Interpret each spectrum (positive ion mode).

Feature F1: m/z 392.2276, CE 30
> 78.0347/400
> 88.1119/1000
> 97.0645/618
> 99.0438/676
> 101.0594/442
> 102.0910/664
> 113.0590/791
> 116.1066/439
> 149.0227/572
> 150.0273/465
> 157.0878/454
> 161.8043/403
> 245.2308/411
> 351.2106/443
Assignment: Best ion formula, uncertain: C18H34NO8+. The spectrum may be mixed. Elutes at 1.3 min.
Assigned peaks: 157.0878 C11H11N+• | 149.0227 C8H5O3+ | 116.1066 C6H14NO+ | 113.0590 C6H9O2+ | 102.0910 C5H12NO+ | 101.0594 C5H9O2+ | 99.0438 C5H7O2+ | 97.0645 C6H9O+ | 88.1119 C5H14N+

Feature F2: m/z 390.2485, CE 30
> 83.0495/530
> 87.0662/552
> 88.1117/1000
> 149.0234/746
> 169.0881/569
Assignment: Best ion formula, uncertain: C19H36NO7+. Another ion of the same compound would help confirm this. The spectrum may be mixed. Elutes at 1.3 min.
Assigned peaks: 169.0881 C12H11N+• | 149.0234 C8H5O3+ | 88.1117 C5H14N+ | 83.0495 C5H7O+

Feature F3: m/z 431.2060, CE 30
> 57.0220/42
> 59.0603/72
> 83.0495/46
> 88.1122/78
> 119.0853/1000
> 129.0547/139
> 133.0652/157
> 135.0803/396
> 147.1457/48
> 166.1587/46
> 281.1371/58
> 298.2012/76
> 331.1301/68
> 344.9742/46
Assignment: Best ion formula, uncertain: C24H31O7+. The spectrum may be mixed. Elutes at 1.4 min.
Assigned peaks: 281.1371 C15H21O5+ | 135.0803 C9H11O+ | 133.0652 C9H9O+ | 129.0547 C6H9O3+ | 119.0853 C9H11+ | 83.0495 C5H7O+

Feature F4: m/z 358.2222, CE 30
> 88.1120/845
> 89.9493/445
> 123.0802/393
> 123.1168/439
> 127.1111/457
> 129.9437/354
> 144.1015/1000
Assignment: Best ion formula, uncertain: C18H32NO6+. The spectrum may be mixed. Elutes at 1.3 min.
Assigned peaks: 144.1015 C7H14NO2+ | 127.1111 C8H15O+ | 123.1168 C9H15+ | 123.0802 C8H11O+ | 88.1120 C5H14N+

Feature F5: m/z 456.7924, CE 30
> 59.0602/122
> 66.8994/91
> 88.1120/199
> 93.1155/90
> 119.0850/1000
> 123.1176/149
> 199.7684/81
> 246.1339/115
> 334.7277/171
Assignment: Low-mass fragments fit 119.0850 C9H11+, 88.1120 C5H14N+, 59.0602 C2H7N2+. No formula scored well. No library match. The spectrum may be mixed. Elutes at 1.3 min.

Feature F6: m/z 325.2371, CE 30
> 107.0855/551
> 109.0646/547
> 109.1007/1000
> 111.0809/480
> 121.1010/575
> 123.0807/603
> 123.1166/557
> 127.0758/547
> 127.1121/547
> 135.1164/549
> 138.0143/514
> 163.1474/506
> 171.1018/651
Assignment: Likely formula C19H32O4 ([M+H]+, ion C19H33O4+). The spectrum may be mixed. Elutes at 1.3 min.
Candidates for C19H32O4 [M+H]+, with the chance of each: COC(=O)C(C)C1CCC(C)(CCC2=CCCCC2(C)C)OO1 (0.39) | CCC=CC(CC)CC=CC1(CC)CC(C)C(CC(=O)O)OO1 (0.12) | Pironetin, CC=CCC(C)C(OC)C(C)C(O)CC1OC(=O)C=CC1CC (0.08) | not listed (0.41)
Assigned peaks: 171.1018 C9H15O3+ | 163.1474 C12H19+ | 135.1164 C10H15+ | 127.1121 C8H15O+ | 127.0758 C7H11O2+ | 123.1166 C9H15+ | 123.0807 C8H11O+ | 121.1010 C9H13+ | 111.0809 C7H11O+ | 109.1007 C8H13+ | 109.0646 C7H9O+ | 107.0855 C8H11+

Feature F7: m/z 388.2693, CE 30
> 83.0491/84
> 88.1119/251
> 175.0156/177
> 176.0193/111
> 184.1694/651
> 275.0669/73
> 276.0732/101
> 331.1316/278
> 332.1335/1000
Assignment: Low-mass fragments fit 88.1119 C5H14N+, 83.0491 C5H7O+. No formula scored well. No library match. The spectrum may be mixed. Elutes at 1.3 min.

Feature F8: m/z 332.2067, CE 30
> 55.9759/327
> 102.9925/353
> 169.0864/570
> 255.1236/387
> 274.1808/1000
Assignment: Best ion formula, uncertain: C16H30NO6+. A better scan would help confirm this. Some main peaks are unassigned, so the spectrum may be mixed. The spectrum may be mixed. Elutes at 1.3 min.

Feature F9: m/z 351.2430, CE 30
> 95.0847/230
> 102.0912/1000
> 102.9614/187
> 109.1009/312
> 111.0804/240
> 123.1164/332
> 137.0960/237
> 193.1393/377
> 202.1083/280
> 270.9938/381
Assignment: Low-mass fragments fit 137.0960 C9H13O+, 123.1164 C9H15+, 111.0804 C7H11O+, 109.1009 C8H13+, 102.0912 C5H12NO+. No formula scored well. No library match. The spectrum may be mixed. Elutes at 1.3 min.

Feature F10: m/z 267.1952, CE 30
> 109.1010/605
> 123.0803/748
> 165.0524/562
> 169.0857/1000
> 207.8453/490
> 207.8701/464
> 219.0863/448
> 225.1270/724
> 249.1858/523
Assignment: Ion formula C16H27O3+; adduct and structure open. A better scan would help confirm this. The spectrum may be mixed. Elutes at 1.3 min.

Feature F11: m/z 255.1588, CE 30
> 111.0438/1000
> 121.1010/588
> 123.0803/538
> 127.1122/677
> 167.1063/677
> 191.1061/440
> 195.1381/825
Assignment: Best ion formula, uncertain: C14H23O4+. The spectrum may be mixed. Elutes at 1.4 min.
Assigned peaks: 195.1381 C12H19O2+ (loss of C2H4O2) | 191.1061 C12H15O2+ (loss of C2H8O2) | 167.1063 C10H15O2+ (loss of C4H8O2) | 127.1122 C8H15O+ | 123.0803 C8H11O+ | 121.1010 C9H13+ | 111.0438 C6H7O2+

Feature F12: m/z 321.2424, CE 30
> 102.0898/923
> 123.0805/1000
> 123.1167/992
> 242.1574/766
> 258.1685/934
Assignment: Best ion formula, uncertain: C20H33O3+. Elutes at 1.3 min.

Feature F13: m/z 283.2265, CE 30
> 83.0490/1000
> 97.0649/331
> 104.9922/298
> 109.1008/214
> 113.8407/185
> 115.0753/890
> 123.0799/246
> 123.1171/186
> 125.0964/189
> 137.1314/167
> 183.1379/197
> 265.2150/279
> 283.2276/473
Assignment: Best ion formula, uncertain: C17H31O3+. The spectrum may be mixed. Elutes at 1.3 min.
Assigned peaks: 283.2276 C17H31O3+ precursor | 265.2150 C17H29O2+ (loss of H2O) | 183.1379 C11H19O2+ | 137.1314 C10H17+ | 125.0964 C8H13O+ | 123.1171 C9H15+ | 123.0799 C8H11O+ | 115.0753 C6H11O2+ | 109.1008 C8H13+ | 97.0649 C6H9O+ | 83.0490 C5H7O+

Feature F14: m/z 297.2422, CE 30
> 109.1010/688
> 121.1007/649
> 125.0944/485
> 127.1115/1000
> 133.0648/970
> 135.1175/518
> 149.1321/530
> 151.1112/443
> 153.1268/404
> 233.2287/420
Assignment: Likely formula C18H32O3 ([M+H]+, ion C18H33O3+). The spectrum may be mixed. Elutes at 1.3 min.
Assigned peaks: 153.1268 C10H17O+ | 151.1112 C10H15O+ | 149.1321 C11H17+ | 135.1175 C10H15+ | 133.0648 C9H9O+ | 127.1115 C8H15O+ | 121.1007 C9H13+ | 109.1010 C8H13+

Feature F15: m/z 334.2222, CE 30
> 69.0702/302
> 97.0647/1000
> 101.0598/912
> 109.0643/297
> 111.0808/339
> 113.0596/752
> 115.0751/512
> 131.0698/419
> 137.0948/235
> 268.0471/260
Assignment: Likely formula C16H28O6 ([M+NH4]+, ion C16H32NO6+). The spectrum may be mixed. Elutes at 1.4 min.
Assigned peaks: 131.0698 C6H11O3+ | 115.0751 C6H11O2+ | 113.0596 C6H9O2+ | 111.0808 C7H11O+ | 109.0643 C7H9O+ | 101.0598 C5H9O2+ | 97.0647 C6H9O+ | 69.0702 C5H9+

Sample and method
Source: Caenorhabditis elegans
MS platform: Thermo Orbitrap ID-X Tribrid
Study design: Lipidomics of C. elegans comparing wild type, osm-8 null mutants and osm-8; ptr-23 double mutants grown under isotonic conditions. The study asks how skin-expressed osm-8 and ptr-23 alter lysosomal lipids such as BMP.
Medium: NGM plates with OP50, 51 mM NaCl
Genotype: wild type
Time: day 1 adult
Material: whole worms (day 1 adults)
Method: positive mode lipidomics, C18
Data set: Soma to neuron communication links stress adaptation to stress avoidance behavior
